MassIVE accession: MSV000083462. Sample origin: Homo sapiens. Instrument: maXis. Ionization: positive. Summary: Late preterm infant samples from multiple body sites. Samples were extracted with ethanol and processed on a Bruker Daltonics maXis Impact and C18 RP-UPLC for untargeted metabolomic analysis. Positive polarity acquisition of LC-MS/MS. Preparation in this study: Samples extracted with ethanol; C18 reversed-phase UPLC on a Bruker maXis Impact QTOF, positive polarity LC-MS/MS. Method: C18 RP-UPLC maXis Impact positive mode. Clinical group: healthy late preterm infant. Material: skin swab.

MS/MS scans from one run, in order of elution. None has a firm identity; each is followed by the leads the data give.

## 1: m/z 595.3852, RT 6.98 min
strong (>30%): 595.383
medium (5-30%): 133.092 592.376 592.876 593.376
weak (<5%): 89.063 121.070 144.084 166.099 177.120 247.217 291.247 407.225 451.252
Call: Ion formula probably C31H56NaO9+. A better scan would help confirm this.

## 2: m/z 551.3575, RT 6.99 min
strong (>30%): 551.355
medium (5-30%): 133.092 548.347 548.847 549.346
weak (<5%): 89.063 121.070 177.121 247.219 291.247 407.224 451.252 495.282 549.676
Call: Ion formula probably C29H52NaO8+. Another ion of the same compound would help confirm this.

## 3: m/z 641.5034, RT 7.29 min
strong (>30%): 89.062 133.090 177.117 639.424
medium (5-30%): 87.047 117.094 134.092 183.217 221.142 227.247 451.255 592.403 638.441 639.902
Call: Low-mass fragments fit 89.062 C4H9O2+. Commonly read as 89.062 (polyethylene glycol unit), though other structures fit.

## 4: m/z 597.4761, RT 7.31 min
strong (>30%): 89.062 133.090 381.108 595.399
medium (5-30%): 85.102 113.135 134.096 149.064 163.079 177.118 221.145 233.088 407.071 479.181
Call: Low-mass fragments fit 113.135 C8H17+, 85.102 C6H13+.

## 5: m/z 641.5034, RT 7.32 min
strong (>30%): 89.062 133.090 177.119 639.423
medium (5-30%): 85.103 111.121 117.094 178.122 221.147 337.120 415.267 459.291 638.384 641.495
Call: Low-mass fragments fit 85.103 C6H13+.

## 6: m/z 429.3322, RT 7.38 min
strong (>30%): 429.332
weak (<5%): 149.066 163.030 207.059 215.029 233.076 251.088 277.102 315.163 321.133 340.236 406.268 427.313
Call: Ion formula probably C23H45N2O5+. Another ion of the same compound would help confirm this.

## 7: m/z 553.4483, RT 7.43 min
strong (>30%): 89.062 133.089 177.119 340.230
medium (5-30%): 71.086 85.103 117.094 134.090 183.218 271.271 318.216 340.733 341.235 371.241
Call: Low-mass fragments fit 71.086 C5H11+.

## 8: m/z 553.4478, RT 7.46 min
strong (>30%): 89.062 133.090 177.116 340.230 [C15H34NO7+]
medium (5-30%): 71.087 [C5H11+] 85.103 [C6H13+] 113.133 [C8H17+] 134.093 141.168 183.214 327.212 [C13H31N2O7+] 340.732 341.233 371.244 [C15H35N2O8+ (C13H26 lost)]
Call: Ion formula probably C28H61N2O8+. Another ion of the same compound would help confirm this.

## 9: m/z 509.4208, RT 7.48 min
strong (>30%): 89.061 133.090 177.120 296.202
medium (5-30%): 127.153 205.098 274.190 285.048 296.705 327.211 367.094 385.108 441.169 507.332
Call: Low-mass fragments fit 89.061 C4H9O2+. Commonly read as 89.061 (polyethylene glycol unit), though other structures fit.

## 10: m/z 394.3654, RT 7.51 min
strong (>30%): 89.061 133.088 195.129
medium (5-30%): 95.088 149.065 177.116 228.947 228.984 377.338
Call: Precursor loses NH3 to 377.338. Low-mass fragments fit 89.061 C4H9O2+. Commonly read as 89.061 (polyethylene glycol unit), though other structures fit.

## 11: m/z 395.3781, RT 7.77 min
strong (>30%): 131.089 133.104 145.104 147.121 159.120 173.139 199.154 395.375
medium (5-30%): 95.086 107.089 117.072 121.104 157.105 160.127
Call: Low-mass fragments fit 95.086 C7H11+.

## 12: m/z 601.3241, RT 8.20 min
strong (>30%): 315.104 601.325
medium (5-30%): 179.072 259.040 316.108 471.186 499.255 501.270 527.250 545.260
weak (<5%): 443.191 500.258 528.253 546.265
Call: Precursor loses C4H8 to 545.260. Formula candidates: C30H49O12+ (score 0.27, explains 95%).

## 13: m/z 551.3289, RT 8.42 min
strong (>30%): 551.330 [C33H44FN2O4+ precursor]
medium (5-30%): 449.260 477.253 [C29H34FN2O3+ (C4H10O lost)] 549.320
weak (<5%): 337.113 338.117 [C20H17FNO3+] 451.278 478.257 495.272 [C29H36FN2O4+ (C4H8 lost)] 496.272
Call: Ion C33H44FN2O4+, likely [M+H]+ of C33H43FN2O4; structure open. A better scan would help confirm this.
Chance of each structure for C33H43FN2O4 [M+H]+: Cc1nc2c(cc(C3CCC(C)(C)CC3)n2C)c(-c2cc(F)c3c(c2C)CCCO3)c1C(OC(C)(C)C)C(=O)O: 0.27; other: 0.73

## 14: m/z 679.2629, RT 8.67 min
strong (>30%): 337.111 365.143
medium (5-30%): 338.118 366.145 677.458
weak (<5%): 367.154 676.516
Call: Formula candidates: C33H43O15+ (score 0.25, explains 85%).

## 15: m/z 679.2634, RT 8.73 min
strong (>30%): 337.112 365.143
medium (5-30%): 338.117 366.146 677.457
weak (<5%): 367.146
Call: Formula candidates: C33H43O15+ (score 0.25, explains 85%).

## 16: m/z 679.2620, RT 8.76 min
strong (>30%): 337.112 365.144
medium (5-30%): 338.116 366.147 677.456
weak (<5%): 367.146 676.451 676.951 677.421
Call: Formula candidates: C33H43O15+ (score 0.40, explains 74%).

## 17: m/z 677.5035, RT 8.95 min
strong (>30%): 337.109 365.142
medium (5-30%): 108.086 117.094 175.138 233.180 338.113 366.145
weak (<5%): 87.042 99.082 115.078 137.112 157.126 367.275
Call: Ion formula probably C37H70N2NaO7+. A better scan would help confirm this.

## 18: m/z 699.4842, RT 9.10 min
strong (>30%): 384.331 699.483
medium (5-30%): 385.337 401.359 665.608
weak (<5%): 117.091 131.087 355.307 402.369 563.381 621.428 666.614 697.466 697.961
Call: Ion formula probably C38H69NO8P+. What was isolated is the M+1 isotope of that ion.

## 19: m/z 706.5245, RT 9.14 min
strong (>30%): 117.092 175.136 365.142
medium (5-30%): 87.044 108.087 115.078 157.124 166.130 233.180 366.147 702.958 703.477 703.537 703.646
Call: Low-mass fragments fit 157.124 C9H17O2+, 87.044 C4H7O2+.

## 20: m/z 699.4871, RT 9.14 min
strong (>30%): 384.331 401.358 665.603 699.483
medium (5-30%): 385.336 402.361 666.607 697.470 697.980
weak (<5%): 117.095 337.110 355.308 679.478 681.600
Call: Tentatively the lipid PC 30:4 (C38H68NO8P, [M+H]+). What was isolated is the M+1 isotope of that ion.

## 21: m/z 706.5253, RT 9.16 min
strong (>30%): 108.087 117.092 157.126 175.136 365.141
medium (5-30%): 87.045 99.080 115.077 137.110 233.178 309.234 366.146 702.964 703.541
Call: Ion formula probably C41H73NO6P+. Another ion of the same compound would help confirm this.

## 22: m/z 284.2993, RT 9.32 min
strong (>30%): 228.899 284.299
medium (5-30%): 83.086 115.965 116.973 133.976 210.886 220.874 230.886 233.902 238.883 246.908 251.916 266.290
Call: Likely inorganic or metal-containing ion.

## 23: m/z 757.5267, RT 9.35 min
strong (>30%): 757.527 [C42H75N2NaO6P+ precursor]
weak (<5%): 117.092 [C6H13O2+] 175.135 186.126 233.180 389.257 447.299 448.306 505.344 563.382 564.387 [C32H55NO5P+ (C10H20NNaO lost)] 621.423 679.471 755.466
Call: Ion formula probably C42H75N2NaO6P+. Another ion of the same compound would help confirm this.

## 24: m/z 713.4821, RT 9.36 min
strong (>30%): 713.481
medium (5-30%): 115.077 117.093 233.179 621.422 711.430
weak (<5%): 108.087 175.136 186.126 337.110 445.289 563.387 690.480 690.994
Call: Low-mass fragments fit 115.077 C6H11O2+.

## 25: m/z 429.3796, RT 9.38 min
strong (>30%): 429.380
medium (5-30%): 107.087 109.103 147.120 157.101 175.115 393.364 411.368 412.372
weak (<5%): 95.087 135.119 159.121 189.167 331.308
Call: Precursor loses H2O to 411.368. Low-mass fragments fit 109.103 C8H13+, 107.087 C8H11+, 95.087 C7H11+.

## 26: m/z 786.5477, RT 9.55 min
strong (>30%): 786.547 [C44H78NNaO7P+ precursor]
weak (<5%): 108.086 115.079 117.092 [C6H13O2+] 186.125 [C11H17NNa+] 313.204 337.108 389.256 447.298 505.340 563.385 621.425 679.465 737.509
Call: Ion formula probably C44H78NNaO7P+. Another ion of the same compound would help confirm this.

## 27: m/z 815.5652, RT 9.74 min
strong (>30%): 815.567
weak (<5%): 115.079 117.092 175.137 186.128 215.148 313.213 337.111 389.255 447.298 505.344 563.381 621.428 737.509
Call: Ion formula probably C46H81NaO8P+. Another ion of the same compound would help confirm this.

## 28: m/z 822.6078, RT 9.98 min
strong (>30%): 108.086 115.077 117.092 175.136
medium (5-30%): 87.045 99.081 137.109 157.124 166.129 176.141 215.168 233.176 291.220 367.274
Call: Low-mass fragments fit 157.124 C9H17O2+, 137.109 C8H13N2+, 87.045 C4H7O2+.

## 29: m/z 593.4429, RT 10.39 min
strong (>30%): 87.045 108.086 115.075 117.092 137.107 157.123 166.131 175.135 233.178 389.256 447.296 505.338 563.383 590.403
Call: Low-mass fragments fit 87.045 C4H7O2+.
